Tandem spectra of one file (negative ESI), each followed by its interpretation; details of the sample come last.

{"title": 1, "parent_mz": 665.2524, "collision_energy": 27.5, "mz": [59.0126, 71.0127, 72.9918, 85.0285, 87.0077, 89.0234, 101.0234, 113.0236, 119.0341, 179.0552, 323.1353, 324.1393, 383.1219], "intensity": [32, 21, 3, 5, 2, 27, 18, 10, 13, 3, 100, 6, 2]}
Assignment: Formula candidates: C26H41N4O16- (score 0.26, explains 95%).

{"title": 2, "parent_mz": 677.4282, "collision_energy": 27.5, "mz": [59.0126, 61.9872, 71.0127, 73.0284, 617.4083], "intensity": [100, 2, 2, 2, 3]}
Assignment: Formula candidates: C39H57N4O6- (score 0.09, explains 88%).

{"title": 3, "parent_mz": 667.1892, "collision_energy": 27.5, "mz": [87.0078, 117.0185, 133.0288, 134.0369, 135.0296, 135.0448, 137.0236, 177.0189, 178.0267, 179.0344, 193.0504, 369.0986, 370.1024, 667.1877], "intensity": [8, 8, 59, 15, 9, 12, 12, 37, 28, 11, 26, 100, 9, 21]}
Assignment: Formula candidates: C31H31N4O13- (score 0.11, explains 96%).

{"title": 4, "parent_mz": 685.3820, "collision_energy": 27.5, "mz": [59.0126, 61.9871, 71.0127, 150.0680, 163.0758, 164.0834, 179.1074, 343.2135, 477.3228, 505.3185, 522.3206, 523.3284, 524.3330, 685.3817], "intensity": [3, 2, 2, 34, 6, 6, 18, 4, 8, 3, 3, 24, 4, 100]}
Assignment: Ion formula probably C35H57O13-. (p = 0.81).
Assigned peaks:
- m/z 150.0680 C9H10O2-•
- m/z 163.0758 C10H11O2-
- m/z 164.0834 C10H12O2-•
- m/z 179.1074 C11H15O2-
- m/z 343.2135 C18H31O6-
- m/z 477.3228 C28H45O6-
- m/z 505.3185 C29H45O7-
- m/z 523.3284 C29H47O8-
- m/z 685.3817 precursor

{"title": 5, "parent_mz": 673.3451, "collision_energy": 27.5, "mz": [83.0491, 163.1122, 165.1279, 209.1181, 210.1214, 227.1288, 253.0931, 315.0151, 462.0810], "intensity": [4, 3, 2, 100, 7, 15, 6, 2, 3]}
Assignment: Likely the lipid MGDG 24:4;O4 (C33H54O14, [M-H]-). (p = 0.75).
Assigned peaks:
- m/z 209.1181 C12H17O3-
- m/z 227.1288 C12H19O4-
- m/z 253.0931 C9H17O8-

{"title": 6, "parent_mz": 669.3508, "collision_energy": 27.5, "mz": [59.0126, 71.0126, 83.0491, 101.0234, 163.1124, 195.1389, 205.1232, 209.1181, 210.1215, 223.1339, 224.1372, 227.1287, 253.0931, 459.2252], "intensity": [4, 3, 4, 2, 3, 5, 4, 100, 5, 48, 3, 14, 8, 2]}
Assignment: Ion formula probably C34H53O13-. (p = 0.56).
Assigned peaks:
- m/z 195.1389 C12H19O2-
- m/z 205.1232 C13H17O2-
- m/z 209.1181 C12H17O3-
- m/z 223.1339 C13H19O3-
- m/z 227.1287 C12H19O4-
- m/z 253.0931 C9H17O8-

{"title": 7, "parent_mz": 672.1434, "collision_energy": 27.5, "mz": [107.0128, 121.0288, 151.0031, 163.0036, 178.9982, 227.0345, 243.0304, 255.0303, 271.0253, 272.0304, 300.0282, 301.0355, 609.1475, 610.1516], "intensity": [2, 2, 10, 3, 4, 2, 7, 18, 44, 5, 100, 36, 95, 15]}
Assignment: Not annotated.

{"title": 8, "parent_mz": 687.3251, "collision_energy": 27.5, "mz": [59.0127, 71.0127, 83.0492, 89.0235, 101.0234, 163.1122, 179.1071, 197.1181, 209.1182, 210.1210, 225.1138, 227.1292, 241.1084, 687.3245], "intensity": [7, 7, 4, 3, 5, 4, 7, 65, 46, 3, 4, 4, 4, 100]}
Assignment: Ion C33H51O15-, likely [M-H]- of C33H52O15; structure open. (p = 0.86).
Assigned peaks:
- m/z 89.0235 C3H5O3-
- m/z 163.1122 C11H15O-
- m/z 179.1071 C11H15O2-
- m/z 197.1181 C11H17O3-
- m/z 209.1182 C12H17O3-
- m/z 225.1138 C12H17O4-
- m/z 227.1292 C12H19O4-
- m/z 241.1084 C12H17O5-
- m/z 687.3245 precursor
